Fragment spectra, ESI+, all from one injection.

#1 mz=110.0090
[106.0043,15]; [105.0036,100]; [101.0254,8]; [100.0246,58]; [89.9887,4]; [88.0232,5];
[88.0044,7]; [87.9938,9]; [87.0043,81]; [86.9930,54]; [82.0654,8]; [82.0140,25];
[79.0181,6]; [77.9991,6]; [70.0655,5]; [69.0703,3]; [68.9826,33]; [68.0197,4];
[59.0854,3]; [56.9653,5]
Likely magnesium adduct ion: MgC3H4NO2+. Estimated probability 0.96. tR 122 s.

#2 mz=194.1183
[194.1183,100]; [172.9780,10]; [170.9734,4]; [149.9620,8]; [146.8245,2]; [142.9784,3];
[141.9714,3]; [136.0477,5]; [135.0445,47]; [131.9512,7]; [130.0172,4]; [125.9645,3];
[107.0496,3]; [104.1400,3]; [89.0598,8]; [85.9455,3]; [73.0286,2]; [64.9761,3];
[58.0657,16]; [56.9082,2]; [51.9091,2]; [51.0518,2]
Losses from the precursor: C3H9N to 135.0445. Main product ions: 135.0445 C8H7O2+, 107.0496 C7H7O+, 73.0286 C3H5O2+, 58.0657 C3H8N+. Best ion formula, uncertain: C11H16NO2+. Estimated probability 0.66. tR 97 s.
Ranked candidates for C11H16NO2 [M]+: (3-carboxyphenyl)methyl-trimethylazanium, C[N+](C)(C)Cc1cccc(C(=O)O)c1 (40%); (4-carboxyphenyl)methyl-trimethylazanium, C[N+](C)(C)Cc1ccc(C(=O)O)cc1 (5%); none of these (55%)

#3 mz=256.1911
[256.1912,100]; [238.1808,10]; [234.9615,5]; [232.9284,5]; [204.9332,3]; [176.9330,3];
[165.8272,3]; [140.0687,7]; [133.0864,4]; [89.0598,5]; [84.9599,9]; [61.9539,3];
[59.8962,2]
Losses from the precursor: H2O to 238.1808. Best ion formula, uncertain: C14H26NO3+. tR 133 s.

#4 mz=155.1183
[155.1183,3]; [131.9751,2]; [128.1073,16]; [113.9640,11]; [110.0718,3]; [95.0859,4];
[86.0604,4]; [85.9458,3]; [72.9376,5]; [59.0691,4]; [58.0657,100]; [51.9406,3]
Losses from the precursor: HCN to 128.1073. Peaks explained: 128.1073 C7H14NO+, 58.0657 C3H8N+. Likely formula C8H14N2O ([M+H]+, ion C8H15N2O+). Estimated probability 0.80. tR 119 s.
Ranked candidates for C8H14N2O [M+H]+: N-(2-cyanopropan-2-yl)-2-methylpropanamide, CC(C)C(=O)NC(C)(C)C#N (9%); N-(1-cyanopropyl)butanamide, CCCC(=O)NC(C#N)CC (7%); N-(1-cyanopropyl)-2-methylpropanamide, CCC(C#N)NC(=O)C(C)C (6%); none of these (78%)

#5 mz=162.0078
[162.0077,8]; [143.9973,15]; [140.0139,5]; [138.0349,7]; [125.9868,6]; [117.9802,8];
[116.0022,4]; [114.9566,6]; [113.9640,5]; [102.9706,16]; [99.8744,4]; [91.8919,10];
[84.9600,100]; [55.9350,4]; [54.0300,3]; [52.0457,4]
Likely inorganic or metal-containing ion. Estimated probability 0.80. tR 103 s.

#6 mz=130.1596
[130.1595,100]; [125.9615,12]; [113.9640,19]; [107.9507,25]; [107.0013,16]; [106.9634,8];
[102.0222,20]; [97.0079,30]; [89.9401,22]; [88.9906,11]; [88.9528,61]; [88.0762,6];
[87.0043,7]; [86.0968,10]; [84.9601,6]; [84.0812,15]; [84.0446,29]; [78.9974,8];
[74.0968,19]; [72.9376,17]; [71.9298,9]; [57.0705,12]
Losses from the precursor: C4H8 to 74.0968. Best ion formula, uncertain: C8H20N+. A better scan would help confirm this. Some main peaks are unassigned, so the spectrum may be mixed. tR 87 s.

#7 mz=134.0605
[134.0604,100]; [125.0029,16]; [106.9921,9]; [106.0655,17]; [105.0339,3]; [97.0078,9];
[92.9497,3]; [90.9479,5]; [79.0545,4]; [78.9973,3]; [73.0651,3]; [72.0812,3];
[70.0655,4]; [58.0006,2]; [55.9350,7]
Losses from the precursor: CO to 106.0655. Fragments: 106.0655 C7H8N+, 79.0545 C6H7+. Composition C8H8NO+; not identified further. tR 105 s.

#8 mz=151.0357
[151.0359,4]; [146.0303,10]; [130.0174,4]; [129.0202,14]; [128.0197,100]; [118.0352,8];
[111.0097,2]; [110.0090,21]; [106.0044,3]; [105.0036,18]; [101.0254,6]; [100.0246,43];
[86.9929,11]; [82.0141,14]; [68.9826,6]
Likely magnesium adduct ion: MgC5H7N2O2+. Estimated probability 0.79. tR 100 s.

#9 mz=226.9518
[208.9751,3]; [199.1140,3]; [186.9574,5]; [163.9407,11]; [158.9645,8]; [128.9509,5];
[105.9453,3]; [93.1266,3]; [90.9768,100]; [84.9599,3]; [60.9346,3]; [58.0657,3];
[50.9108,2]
Likely inorganic or metal-containing ion. Estimated probability 0.80. tR 104 s.

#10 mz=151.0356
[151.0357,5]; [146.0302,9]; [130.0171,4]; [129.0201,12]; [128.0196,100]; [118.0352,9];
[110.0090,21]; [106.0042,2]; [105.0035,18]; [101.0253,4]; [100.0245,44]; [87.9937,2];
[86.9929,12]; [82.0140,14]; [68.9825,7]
Likely magnesium adduct ion: MgC5H7N2O2+. Estimated probability 0.79. tR 131 s.

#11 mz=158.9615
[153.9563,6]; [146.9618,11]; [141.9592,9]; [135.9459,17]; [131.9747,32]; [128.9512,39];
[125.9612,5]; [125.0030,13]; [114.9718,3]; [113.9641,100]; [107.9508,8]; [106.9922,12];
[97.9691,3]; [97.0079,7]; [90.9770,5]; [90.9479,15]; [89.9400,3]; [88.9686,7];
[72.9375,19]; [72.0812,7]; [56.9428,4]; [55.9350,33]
Likely inorganic or metal-containing ion. Estimated probability 0.80. tR 111 s.

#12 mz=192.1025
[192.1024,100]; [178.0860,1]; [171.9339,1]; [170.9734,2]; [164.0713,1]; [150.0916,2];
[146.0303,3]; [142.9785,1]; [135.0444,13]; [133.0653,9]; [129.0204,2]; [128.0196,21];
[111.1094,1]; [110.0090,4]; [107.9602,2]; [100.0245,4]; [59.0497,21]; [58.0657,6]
Composition C11H14NO2+; not identified further. This ion alone may not settle the call. Estimated probability 0.96. tR 133 s.

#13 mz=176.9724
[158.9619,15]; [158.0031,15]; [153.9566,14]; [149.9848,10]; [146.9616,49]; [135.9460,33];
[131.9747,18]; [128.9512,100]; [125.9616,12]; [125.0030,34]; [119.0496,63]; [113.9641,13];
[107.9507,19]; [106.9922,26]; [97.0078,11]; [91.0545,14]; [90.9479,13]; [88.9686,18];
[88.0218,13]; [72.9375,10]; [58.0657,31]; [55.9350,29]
Likely inorganic or metal-containing ion. Estimated probability 0.80. tR 104 s.

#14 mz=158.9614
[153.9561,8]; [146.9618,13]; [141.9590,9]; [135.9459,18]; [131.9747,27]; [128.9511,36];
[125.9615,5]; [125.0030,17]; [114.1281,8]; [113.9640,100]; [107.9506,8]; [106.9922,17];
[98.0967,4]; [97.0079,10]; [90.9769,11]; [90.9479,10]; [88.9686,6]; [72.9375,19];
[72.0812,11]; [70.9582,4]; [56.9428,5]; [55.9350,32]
Likely inorganic or metal-containing ion. Estimated probability 0.80. tR 133 s.

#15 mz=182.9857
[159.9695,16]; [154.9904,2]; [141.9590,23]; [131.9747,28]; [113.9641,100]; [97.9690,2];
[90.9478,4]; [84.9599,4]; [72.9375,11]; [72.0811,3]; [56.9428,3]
Likely inorganic or metal-containing ion. Estimated probability 0.80. tR 132 s.

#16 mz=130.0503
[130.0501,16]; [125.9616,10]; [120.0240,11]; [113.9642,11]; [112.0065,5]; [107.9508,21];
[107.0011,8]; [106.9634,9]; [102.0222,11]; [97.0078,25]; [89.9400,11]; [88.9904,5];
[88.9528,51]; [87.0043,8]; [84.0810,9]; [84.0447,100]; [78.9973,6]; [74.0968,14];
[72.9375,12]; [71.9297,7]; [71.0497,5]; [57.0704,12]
Losses from the precursor: CH2O2 to 84.0447. Assigned ions: 84.0447 C4H6NO+, 71.0497 C4H7O+. Composition C5H8NO3+; not identified further. May be an in-source fragment. tR 123 s.

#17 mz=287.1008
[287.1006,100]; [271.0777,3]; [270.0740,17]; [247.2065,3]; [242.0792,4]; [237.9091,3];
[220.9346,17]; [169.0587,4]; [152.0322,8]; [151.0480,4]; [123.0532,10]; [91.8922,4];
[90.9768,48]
Losses from the precursor: NH3 to 270.0740. Fragment formulas: 270.0740 C13H13NNaO4+, 242.0792 C12H13NNaO3+, 169.0587 C5H10N2NaO3+, 152.0322 C5H7NNaO3+, 151.0480 C5H8N2NaO2+, 123.0532 C4H8N2NaO+. Best structure, with high confidence: Phenylacetylglutamine, NC(=O)CCC(NC(=O)Cc1ccccc1)C(=O)O (C13H16N2O4, [M+Na]+). tR 123 s.

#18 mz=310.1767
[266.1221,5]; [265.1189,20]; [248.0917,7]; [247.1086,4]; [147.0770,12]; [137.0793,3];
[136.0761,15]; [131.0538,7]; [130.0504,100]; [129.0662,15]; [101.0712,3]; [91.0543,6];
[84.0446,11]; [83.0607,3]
Losses from the precursor: C2H7N to 265.1189. Main product ions: 265.1189 C13H17N2O4+, 130.0504 C5H8NO3+, 129.0662 C5H9N2O2+. Best ion formula, uncertain: C15H24N3O4+. Class: Carboxylic acids and derivatives. Estimated probability 0.89. tR 124 s.

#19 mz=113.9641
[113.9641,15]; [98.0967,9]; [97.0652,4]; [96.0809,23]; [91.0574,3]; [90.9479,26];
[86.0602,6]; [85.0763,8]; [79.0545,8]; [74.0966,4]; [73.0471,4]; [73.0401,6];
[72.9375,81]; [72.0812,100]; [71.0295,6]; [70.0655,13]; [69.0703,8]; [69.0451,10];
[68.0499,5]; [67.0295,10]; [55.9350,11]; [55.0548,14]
Likely iron adduct ion: FeC2H4NO+. A better scan would help confirm this. Estimated probability 0.95. tR 115 s.

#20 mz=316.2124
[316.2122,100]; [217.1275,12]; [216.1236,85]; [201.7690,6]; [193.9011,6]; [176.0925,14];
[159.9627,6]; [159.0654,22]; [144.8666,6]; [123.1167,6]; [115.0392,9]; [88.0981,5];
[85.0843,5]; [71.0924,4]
Assigned ions: 216.1236 C10H18NO4+, 176.0925 C7H14NO4+, 159.0654 C7H11O4+. [M+H]+ of C16H29NO5; best candidate, uncertain: COC(=O)CCC(=O)OCCN1C(C)(C)CC(O)CC1(C)C. Estimated probability 0.61. tR 95 s.
Ranked candidates for C16H29NO5 [M+H]+: COC(=O)CCC(=O)OCCN1C(C)(C)CC(O)CC1(C)C (61%); C=C(CC(=O)OC)OOCCN1C(C)(C)CC(O)CC1(C)C (6%); COC(=O)CCC(=O)OCCN1C(C)(C)CCC(O)C1(C)C (3%); none of these (30%)

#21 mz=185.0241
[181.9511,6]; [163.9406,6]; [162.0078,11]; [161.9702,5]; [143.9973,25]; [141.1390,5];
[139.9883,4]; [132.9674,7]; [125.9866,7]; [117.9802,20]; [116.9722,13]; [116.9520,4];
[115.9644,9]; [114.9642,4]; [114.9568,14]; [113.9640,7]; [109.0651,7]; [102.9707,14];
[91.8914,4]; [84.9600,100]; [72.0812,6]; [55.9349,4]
Likely inorganic or metal-containing ion. Estimated probability 0.80. tR 121 s.

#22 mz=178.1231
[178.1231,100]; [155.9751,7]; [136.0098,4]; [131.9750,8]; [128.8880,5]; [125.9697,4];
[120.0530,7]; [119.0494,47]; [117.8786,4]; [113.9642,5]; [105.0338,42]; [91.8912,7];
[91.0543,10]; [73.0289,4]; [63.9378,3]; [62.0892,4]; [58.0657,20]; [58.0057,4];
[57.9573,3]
Losses from the precursor: C3H9N to 119.0494. Composition C11H16NO+; not identified further. A better scan would help confirm this. Estimated probability 0.98. tR 117 s.
Ranked candidates for C11H16NO [M]+: trimethyl(phenacyl)azanium, C[N+](C)(C)CC(=O)c1ccccc1 (30%); none of these (70%)

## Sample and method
Organism: Homo sapiens
MS platform: Q Exactive
Study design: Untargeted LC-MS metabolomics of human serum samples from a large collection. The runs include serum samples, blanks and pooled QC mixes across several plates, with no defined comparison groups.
Material: serum
Data set: U19 T1000 Serum Untargeted Metabolomics
Accession: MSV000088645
